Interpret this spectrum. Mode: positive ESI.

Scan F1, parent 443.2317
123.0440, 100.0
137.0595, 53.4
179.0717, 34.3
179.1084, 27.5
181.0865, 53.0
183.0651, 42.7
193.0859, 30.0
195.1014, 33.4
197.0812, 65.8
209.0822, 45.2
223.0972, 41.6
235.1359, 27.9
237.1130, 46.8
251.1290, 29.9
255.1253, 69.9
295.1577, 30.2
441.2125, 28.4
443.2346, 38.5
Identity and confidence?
Best ion formula, uncertain: C20H36NaO9+. This ion alone may not settle the call. Observed at 13.1 min.
Peak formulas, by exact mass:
  179.0717 C10H11O3+
  179.1084 C11H15O2+
  181.0865 C10H13O3+
  209.0822 C11H13O4+
  235.1359 C14H19O3+
  251.1290 C12H20NaO4+
  255.1253 C13H19O5+

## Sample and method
Species: Homo sapiens
Instrument: maXis
Study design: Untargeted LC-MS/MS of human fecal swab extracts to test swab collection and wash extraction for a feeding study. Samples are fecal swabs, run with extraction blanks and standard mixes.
Run details: method: C18 RP-UHPLC, positive ESI, Bruker maXis Impact HD; material: feces (swab extract); extract: 90% ethanol, resuspended in 50% methanol
Title: feeding study
Keywords: human, fecal, swab wash test
Repository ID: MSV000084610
